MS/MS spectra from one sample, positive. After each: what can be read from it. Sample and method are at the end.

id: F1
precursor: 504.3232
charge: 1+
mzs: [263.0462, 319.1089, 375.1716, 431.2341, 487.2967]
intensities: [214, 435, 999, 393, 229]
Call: [M+NH4]+ of C29H43O4P; best candidate, uncertain: CC(C)(C)c1cc2c(c(C(C)(C)C)c1)OP(=O)(O)Oc1c(cc(C(C)(C)C)cc1C(C)(C)C)C2. (p = 0.63). tR 6.1 min.
Possible structures for C29H43O4P [M+NH4]+ (probability): CC(C)(C)c1cc2c(c(C(C)(C)C)c1)OP(=O)(O)Oc1c(cc(C(C)(C)C)cc1C(C)(C)C)C2, p=0.63 | none of these, p=0.37
Fragment ions: 263.0462 C13H12O4P+ | 319.1089 C17H20O4P+ | 375.1716 C21H28O4P+ | 431.2341 C25H36O4P+ loss of C4H11N | 487.2967 C29H44O4P+ loss of NH3

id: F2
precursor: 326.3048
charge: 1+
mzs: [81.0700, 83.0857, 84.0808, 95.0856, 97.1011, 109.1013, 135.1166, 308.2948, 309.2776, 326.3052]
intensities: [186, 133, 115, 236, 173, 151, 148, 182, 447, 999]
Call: A weak lead: NAE 18:1, C20H39NO2, [M+H]+. (p = 0.50). tR 6.1 min.
Fragment ions: 81.0700 C6H9+ | 83.0857 C6H11+ | 84.0808 C5H10N+ | 95.0856 C7H11+ | 97.1011 C7H13+ | 109.1013 C8H13+ | 135.1166 C10H15+ | 308.2948 C20H38NO+ loss of H2O | 309.2776 C20H37O2+ loss of NH3 | 326.3052 C20H40NO2+ (precursor)

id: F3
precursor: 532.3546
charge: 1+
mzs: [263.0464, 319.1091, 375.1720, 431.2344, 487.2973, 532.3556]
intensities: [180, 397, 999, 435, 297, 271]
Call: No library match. Formula candidates: C31H51NO4P+ 0.37. Precursor loses C2H7N to 487.2973. tR 6.2 min.

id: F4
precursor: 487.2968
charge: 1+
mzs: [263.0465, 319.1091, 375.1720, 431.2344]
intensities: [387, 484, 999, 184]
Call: [M+H]+ of C29H43O4P; best candidate, uncertain: CC(C)(C)c1cc2c(c(C(C)(C)C)c1)OP(=O)(O)Oc1c(cc(C(C)(C)C)cc1C(C)(C)C)C2. Class: Organic phosphoric acids and derivatives. (p = 0.54). tR 6.2 min.
Possible structures for C29H43O4P [M+H]+ (probability): CC(C)(C)c1cc2c(c(C(C)(C)C)c1)OP(=O)(O)Oc1c(cc(C(C)(C)C)cc1C(C)(C)C)C2, p=0.54 | CC(C)(C)c1ccc2c(C(C)(C)C)c1Cc1c(C(C)(C)C)ccc(c1C(C)(C)C)OP(=O)(O)O2, p=0.04 | COP1(=O)Oc2c(cc(C(C)(C)C)cc2C(C)(C)C)-c2cc(C(C)(C)C)cc(C(C)(C)C)c2O1, p=0.04 | CC(C)(C)c1cc2c(c(C(C)(C)C)c1)Cc1c(cc(C(C)(C)C)cc1C(C)(C)C)OP(=O)(O)O2, p=0.04 | none of these, p=0.34
Fragment ions: 263.0465 C13H12O4P+ | 319.1091 C17H20O4P+ | 375.1720 C21H28O4P+ | 431.2344 C25H36O4P+ loss of C4H8

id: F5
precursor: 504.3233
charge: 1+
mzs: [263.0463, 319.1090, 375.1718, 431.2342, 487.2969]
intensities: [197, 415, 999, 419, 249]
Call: [M+NH4]+ of C29H43O4P; best candidate, uncertain: CC(C)(C)c1cc2c(c(C(C)(C)C)c1)OP(=O)(O)Oc1c(cc(C(C)(C)C)cc1C(C)(C)C)C2. (p = 0.63). tR 6.3 min.
Possible structures for C29H43O4P [M+NH4]+ (probability): CC(C)(C)c1cc2c(c(C(C)(C)C)c1)OP(=O)(O)Oc1c(cc(C(C)(C)C)cc1C(C)(C)C)C2, p=0.63 | none of these, p=0.37
Fragment ions: 263.0463 C13H12O4P+ | 319.1090 C17H20O4P+ | 375.1718 C21H28O4P+ | 431.2342 C25H36O4P+ loss of C4H11N | 487.2969 C29H44O4P+ loss of NH3

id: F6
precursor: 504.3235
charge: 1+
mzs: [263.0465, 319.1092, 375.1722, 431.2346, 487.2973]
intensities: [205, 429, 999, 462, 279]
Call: [M+NH4]+ of C29H43O4P; best candidate, uncertain: CC(C)(C)c1cc2c(c(C(C)(C)C)c1)OP(=O)(O)Oc1c(cc(C(C)(C)C)cc1C(C)(C)C)C2. (p = 0.63). tR 6.4 min.
Possible structures for C29H43O4P [M+NH4]+ (probability): CC(C)(C)c1cc2c(c(C(C)(C)C)c1)OP(=O)(O)Oc1c(cc(C(C)(C)C)cc1C(C)(C)C)C2, p=0.63 | none of these, p=0.37
Fragment ions: 263.0465 C13H12O4P+ | 319.1092 C17H20O4P+ | 375.1722 C21H28O4P+ | 431.2346 C25H36O4P+ loss of C4H11N | 487.2973 C29H44O4P+ loss of NH3

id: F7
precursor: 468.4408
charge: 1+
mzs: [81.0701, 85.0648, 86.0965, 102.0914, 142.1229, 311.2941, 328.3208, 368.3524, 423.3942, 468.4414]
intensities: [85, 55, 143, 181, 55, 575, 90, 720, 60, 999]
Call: [M+H]+ of C29H57NO3; a weak lead is CCCCCCCCCCCCCCCCCC(=O)OCCN1C(C)(C)CC(O)CC1(C)C or something close to it. (p = 0.69). tR 6.4 min.
Possible structures for C29H57NO3 [M+H]+ (probability): CCCCCCCCCCCCCCCCCC(=O)OCCN1C(C)(C)CC(O)CC1(C)C, p=0.69 | none of these, p=0.31
Fragment ions: 81.0701 C6H9+ | 85.0648 C5H9O+ | 86.0965 C5H12N+ | 102.0914 C5H12NO+ | 142.1229 C8H16NO+ | 311.2941 C20H39O2+ | 328.3208 C20H42NO2+ | 368.3524 C23H46NO2+ | 468.4414 C29H58NO3+ (precursor)

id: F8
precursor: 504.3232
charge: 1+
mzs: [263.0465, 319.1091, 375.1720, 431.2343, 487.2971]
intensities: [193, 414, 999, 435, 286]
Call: [M+NH4]+ of C29H43O4P; best candidate, uncertain: CC(C)(C)c1cc2c(c(C(C)(C)C)c1)OP(=O)(O)Oc1c(cc(C(C)(C)C)cc1C(C)(C)C)C2. (p = 0.63). tR 6.5 min.
Possible structures for C29H43O4P [M+NH4]+ (probability): CC(C)(C)c1cc2c(c(C(C)(C)C)c1)OP(=O)(O)Oc1c(cc(C(C)(C)C)cc1C(C)(C)C)C2, p=0.63 | none of these, p=0.37
Fragment ions: 263.0465 C13H12O4P+ | 319.1091 C17H20O4P+ | 375.1720 C21H28O4P+ | 431.2343 C25H36O4P+ loss of C4H11N | 487.2971 C29H44O4P+ loss of NH3

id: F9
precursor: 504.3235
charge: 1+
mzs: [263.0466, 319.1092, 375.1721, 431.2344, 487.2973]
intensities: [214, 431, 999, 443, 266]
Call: [M+NH4]+ of C29H43O4P; best candidate, uncertain: CC(C)(C)c1cc2c(c(C(C)(C)C)c1)OP(=O)(O)Oc1c(cc(C(C)(C)C)cc1C(C)(C)C)C2. (p = 0.63). tR 6.6 min.
Possible structures for C29H43O4P [M+NH4]+ (probability): CC(C)(C)c1cc2c(c(C(C)(C)C)c1)OP(=O)(O)Oc1c(cc(C(C)(C)C)cc1C(C)(C)C)C2, p=0.63 | none of these, p=0.37
Fragment ions: 263.0466 C13H12O4P+ | 319.1092 C17H20O4P+ | 375.1721 C21H28O4P+ | 431.2344 C25H36O4P+ loss of C4H11N | 487.2973 C29H44O4P+ loss of NH3

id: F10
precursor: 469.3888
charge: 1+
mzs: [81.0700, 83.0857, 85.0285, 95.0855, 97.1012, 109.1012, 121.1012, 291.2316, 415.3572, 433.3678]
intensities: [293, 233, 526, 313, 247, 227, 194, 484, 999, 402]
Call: Tentative composition C28H53O5+. (p = 0.71). tR 6.7 min.
Fragment ions: 81.0700 C6H9+ | 83.0857 C6H11+ | 85.0285 C4H5O2+ | 95.0855 C7H11+ | 97.1012 C7H13+ | 109.1012 C8H13+ | 121.1012 C9H13+ | 415.3572 C28H47O2+ loss of 3 H2O | 433.3678 C28H49O3+ loss of 2 H2O

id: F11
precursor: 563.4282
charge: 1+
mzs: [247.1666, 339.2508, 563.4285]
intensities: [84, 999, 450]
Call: Tentative composition C32H60NaO6+. (p = 0.60). tR 6.8 min.
Fragment ions: 247.1666 C14H24NaO2+ | 339.2508 C18H36NaO4+ | 563.4285 C32H60NaO6+ (precursor)

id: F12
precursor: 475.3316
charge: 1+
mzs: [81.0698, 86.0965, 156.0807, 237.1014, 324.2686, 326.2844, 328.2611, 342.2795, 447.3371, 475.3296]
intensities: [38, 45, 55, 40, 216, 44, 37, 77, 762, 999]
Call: Tentative composition C31H43N2O2+. (p = 0.80). tR 6.8 min.
Fragment ions: 81.0698 C6H9+ | 86.0965 C5H12N+ | 156.0807 C11H10N+ | 237.1014 C15H13N2O+ | 324.2686 C23H34N+ | 326.2844 C23H36N+ | 342.2795 C23H36NO+ | 447.3371 C30H43N2O+ loss of CO | 475.3296 C31H43N2O2+ (precursor)

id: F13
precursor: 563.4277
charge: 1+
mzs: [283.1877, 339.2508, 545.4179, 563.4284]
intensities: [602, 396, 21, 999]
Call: Tentative composition C32H60NaO6+. (p = 0.67). tR 6.9 min.
Fragment ions: 283.1877 C14H28NaO4+ | 339.2508 C18H36NaO4+ | 563.4284 C32H60NaO6+ (precursor)

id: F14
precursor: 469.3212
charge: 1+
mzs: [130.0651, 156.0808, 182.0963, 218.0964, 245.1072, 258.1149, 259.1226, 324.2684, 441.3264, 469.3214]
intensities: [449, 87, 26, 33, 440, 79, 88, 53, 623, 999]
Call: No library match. Formula candidates: C32H41N2O+ 0.47. Precursor loses CO to 441.3264. Fragments with one fitting formula: 156.0808 C11H10N+, 130.0651 C9H8N+. Often a marker: 130.0651 (indole methylene); isomers are possible. tR 7.0 min.

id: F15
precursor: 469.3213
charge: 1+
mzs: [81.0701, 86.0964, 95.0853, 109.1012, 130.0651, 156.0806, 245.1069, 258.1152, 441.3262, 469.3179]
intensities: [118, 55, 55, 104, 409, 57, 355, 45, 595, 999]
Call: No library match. Formula candidates: C32H41N2O+ 0.26. Precursor loses CO to 441.3262. Fragments with one fitting formula: 156.0806 C11H10N+, 130.0651 C9H8N+, 109.1012 C8H13+, 95.0853 C7H11+, 86.0964 C5H12N+, 81.0701 C6H9+. Often a marker: 130.0651 (indole methylene); isomers are possible. tR 7.1 min.

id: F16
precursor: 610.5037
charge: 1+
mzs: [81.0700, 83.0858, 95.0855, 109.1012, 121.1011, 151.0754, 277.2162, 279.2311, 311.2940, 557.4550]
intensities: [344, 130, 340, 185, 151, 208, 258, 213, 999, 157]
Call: C36H68NO6+; most likely C36H64O6 as [M+NH4]+. No structure assigned. (p = 0.83). tR 7.1 min.
Fragment ions: 81.0700 C6H9+ | 83.0858 C6H11+ | 95.0855 C7H11+ | 109.1012 C8H13+ | 121.1011 C9H13+ | 151.0754 C9H11O2+ | 277.2162 C18H29O2+ | 279.2311 C18H31O2+ | 311.2940 C20H39O2+ | 557.4550 C36H61O4+ loss of 2 H2O + NH3

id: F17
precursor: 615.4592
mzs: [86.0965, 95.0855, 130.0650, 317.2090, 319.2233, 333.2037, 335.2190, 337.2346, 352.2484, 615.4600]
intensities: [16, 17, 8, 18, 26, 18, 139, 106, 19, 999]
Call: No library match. No formula scored well. Fragments with one fitting formula: 130.0650 C9H8N+, 95.0855 C7H11+, 86.0965 C5H12N+. tR 7.2 min.

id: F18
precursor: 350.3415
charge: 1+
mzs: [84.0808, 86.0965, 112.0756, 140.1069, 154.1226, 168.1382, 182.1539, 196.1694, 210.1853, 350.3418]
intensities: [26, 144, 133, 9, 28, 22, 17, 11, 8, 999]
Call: A weak lead: FA 18:1 amide of piperidine, C23H43NO, [M+H]+. (p = 0.61). tR 7.4 min.
Fragment ions: 84.0808 C5H10N+ | 86.0965 C5H12N+ | 112.0756 C6H10NO+ | 140.1069 C8H14NO+ | 154.1226 C9H16NO+ | 168.1382 C10H18NO+ | 182.1539 C11H20NO+ | 196.1694 C12H22NO+ | 210.1853 C13H24NO+ | 350.3418 C23H44NO+ (precursor)

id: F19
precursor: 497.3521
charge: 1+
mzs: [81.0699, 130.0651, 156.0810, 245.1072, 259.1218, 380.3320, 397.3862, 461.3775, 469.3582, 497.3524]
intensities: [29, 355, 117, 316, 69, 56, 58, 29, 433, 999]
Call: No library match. Formula candidates: C34H45N2O+ 0.33. Precursor loses CO to 469.3582. Fragments with one fitting formula: 156.0810 C11H10N+, 130.0651 C9H8N+, 81.0699 C6H9+. Often a marker: 130.0651 (indole methylene); isomers are possible. tR 7.4 min.

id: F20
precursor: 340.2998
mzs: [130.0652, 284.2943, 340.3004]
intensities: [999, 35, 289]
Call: Tentative composition C24H38N+. (p = 0.88). tR 7.4 min.
Possible structures for C24H37N [M+H]+ (probability): 2-methyl-1-undecyl-2,3,4,9-tetrahydro-1H-carbazole, CCCCCCCCCCCC1c2[nH]c3ccccc3c2CCC1C, p=0.07 | 1-dodecyl-2,3,4,9-tetrahydro-1H-carbazole, CCCCCCCCCCCCC1CCCc2c1[nH]c1ccccc21, p=0.04 | 2-dodecyl-2,3,4,9-tetrahydro-1H-carbazole, CCCCCCCCCCCCC1CCc2c([nH]c3ccccc23)C1, p=0.04 | none of these, p=0.85
Fragment ions: 130.0652 C9H8N+ | 340.3004 C24H38N+ (precursor)

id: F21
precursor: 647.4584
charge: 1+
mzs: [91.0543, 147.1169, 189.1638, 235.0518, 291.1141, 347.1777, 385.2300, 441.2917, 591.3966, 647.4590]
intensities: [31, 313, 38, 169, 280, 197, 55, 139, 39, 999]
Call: [M+H]+ of C42H63O3P; best candidate, uncertain: Irgafos 168, CC(C)(C)c1ccc(OP(Oc2ccc(C(C)(C)C)cc2C(C)(C)C)Oc2ccc(C(C)(C)C)cc2C(C)(C)C)c(C(C)(C)C)c1. Class: Benzene and substituted derivatives. (p = 0.59). tR 7.5 min.
Possible structures for C42H63O3P [M+H]+ (probability): Irgafos 168, CC(C)(C)c1ccc(OP(Oc2ccc(C(C)(C)C)cc2C(C)(C)C)Oc2ccc(C(C)(C)C)cc2C(C)(C)C)c(C(C)(C)C)c1, p=0.59 | tris(3,5-ditert-butylphenyl) phosphite, CC(C)(C)c1cc(OP(Oc2cc(C(C)(C)C)cc(C(C)(C)C)c2)Oc2cc(C(C)(C)C)cc(C(C)(C)C)c2)cc(C(C)(C)C)c1, p=0.03 | tris(2,5-ditert-butylphenyl) phosphite, CC(C)(C)c1ccc(C(C)(C)C)c(OP(Oc2cc(C(C)(C)C)ccc2C(C)(C)C)Oc2cc(C(C)(C)C)ccc2C(C)(C)C)c1, p=0.03 | none of these, p=0.35
Fragment ions: 91.0543 C7H7+ | 147.1169 C11H15+ | 189.1638 C14H21+ | 235.0518 C12H12O3P+ | 291.1141 C16H20O3P+ | 591.3966 C38H56O3P+ loss of C4H8 | 647.4590 C42H64O3P+ (precursor)

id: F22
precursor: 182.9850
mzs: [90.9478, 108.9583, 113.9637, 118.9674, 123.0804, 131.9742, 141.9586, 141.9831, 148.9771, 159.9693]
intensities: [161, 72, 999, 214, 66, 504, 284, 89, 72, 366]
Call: Likely inorganic or metal-containing ion. (p = 0.80). tR 7.5 min.

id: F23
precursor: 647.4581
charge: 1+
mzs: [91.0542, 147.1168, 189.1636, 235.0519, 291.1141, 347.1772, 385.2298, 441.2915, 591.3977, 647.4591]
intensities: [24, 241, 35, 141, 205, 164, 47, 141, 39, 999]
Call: [M+H]+ of C42H63O3P; best candidate, uncertain: Irgafos 168, CC(C)(C)c1ccc(OP(Oc2ccc(C(C)(C)C)cc2C(C)(C)C)Oc2ccc(C(C)(C)C)cc2C(C)(C)C)c(C(C)(C)C)c1. Class: Benzene and substituted derivatives. (p = 0.62). tR 7.6 min.
Possible structures for C42H63O3P [M+H]+ (probability): Irgafos 168, CC(C)(C)c1ccc(OP(Oc2ccc(C(C)(C)C)cc2C(C)(C)C)Oc2ccc(C(C)(C)C)cc2C(C)(C)C)c(C(C)(C)C)c1, p=0.62 | tris(3,5-ditert-butylphenyl) phosphite, CC(C)(C)c1cc(OP(Oc2cc(C(C)(C)C)cc(C(C)(C)C)c2)Oc2cc(C(C)(C)C)cc(C(C)(C)C)c2)cc(C(C)(C)C)c1, p=0.04 | none of these, p=0.34
Fragment ions: 91.0542 C7H7+ | 147.1168 C11H15+ | 189.1636 C14H21+ | 235.0519 C12H12O3P+ | 291.1141 C16H20O3P+ | 347.1772 C20H28O3P+ | 591.3977 C38H56O3P+ loss of C4H8 | 647.4591 C42H64O3P+ (precursor)

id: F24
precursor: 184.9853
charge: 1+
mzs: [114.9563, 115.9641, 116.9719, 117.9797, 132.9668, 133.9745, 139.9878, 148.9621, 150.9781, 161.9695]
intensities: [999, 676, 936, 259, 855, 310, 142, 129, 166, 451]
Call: Likely inorganic or metal-containing ion. (p = 0.80). tR 7.6 min.

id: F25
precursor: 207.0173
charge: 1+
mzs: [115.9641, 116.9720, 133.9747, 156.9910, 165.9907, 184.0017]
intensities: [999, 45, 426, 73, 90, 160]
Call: Likely inorganic or metal-containing ion. This scan alone may not settle the call. (p = 0.78). tR 7.7 min.

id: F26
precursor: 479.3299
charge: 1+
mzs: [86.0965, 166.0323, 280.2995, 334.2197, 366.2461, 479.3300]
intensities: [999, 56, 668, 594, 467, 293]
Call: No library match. Formula candidates: C27H47N2O3S+ 0.79. The first would be C27H46N2O3S as [M+H]+. If C27H47N2O3S+: main product ions: 366.2461 C21H36NO2S+, 334.2197 C20H32NOS+, 280.2995 C19H38N+, 166.0323 C8H8NOS+, 86.0965 C5H12N+. tR 7.7 min.

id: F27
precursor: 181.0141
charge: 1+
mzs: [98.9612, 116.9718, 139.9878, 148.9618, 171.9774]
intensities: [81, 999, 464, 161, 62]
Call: Likely inorganic or metal-containing ion. (p = 0.80). tR 7.8 min.

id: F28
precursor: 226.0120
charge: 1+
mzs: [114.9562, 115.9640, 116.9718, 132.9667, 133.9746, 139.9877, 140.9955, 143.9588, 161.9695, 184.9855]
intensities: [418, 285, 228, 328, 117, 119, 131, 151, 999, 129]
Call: Likely inorganic or metal-containing ion. (p = 0.80). tR 7.8 min.

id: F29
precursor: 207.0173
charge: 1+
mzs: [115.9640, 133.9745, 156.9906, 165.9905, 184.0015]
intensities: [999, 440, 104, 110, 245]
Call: Likely inorganic or metal-containing ion. This scan alone may not settle the call. (p = 0.78). tR 7.8 min.

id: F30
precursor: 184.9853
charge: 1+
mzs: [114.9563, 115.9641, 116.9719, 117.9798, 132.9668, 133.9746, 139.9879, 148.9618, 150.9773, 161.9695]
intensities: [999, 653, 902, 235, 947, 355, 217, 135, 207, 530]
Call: Likely inorganic or metal-containing ion. (p = 0.80). tR 7.8 min.

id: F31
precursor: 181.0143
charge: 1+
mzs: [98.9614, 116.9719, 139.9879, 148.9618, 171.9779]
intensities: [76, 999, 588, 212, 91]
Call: Likely inorganic or metal-containing ion. (p = 0.80). tR 7.9 min.

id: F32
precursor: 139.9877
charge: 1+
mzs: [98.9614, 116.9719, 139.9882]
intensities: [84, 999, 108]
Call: Likely inorganic or metal-containing ion. (p = 0.80). tR 7.9 min.

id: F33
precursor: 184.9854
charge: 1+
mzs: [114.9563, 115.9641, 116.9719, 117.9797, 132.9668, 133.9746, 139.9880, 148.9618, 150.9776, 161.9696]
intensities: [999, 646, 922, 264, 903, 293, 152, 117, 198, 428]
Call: Likely inorganic or metal-containing ion. (p = 0.80). tR 7.9 min.

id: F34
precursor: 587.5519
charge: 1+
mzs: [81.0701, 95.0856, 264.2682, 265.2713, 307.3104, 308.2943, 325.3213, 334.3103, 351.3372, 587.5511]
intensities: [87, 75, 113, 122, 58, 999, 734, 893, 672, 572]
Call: C38H71N2O2+; most likely C38H70N2O2 as [M+H]+. No structure assigned. (p = 0.86). tR 8.0 min.
Possible structures for C38H70N2O2 [M+H]+ (probability): CCCCCC=CCC=CCCCCCCCC(=O)NCCCCNC(=O)CCCCCCCC=CCCCCCC (in silico), p=0.13 | CCCCCC=CCC=CCCCCCCCC(=O)NCCNC(=O)CCCCCCCC=CCCCCCCCC, p=0.05 | none of these, p=0.82
Fragment ions: 81.0701 C6H9+ | 95.0856 C7H11+ | 264.2682 C18H34N+ | 307.3104 C20H39N2+ | 308.2943 C20H38NO+ | 325.3213 C20H41N2O+ | 334.3103 C22H40NO+ | 351.3372 C22H43N2O+ | 587.5511 C38H71N2O2+ (precursor)

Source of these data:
Sample origin: Homo sapiens
Acquired on: Q Exactive
Study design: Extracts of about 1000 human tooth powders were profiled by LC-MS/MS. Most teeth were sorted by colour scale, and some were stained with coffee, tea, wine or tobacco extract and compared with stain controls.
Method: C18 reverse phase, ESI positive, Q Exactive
Clinical group: no disease reported
Material: tooth powder
Extract: methanol-water (1:1)
Title: phase2 1000 teeth
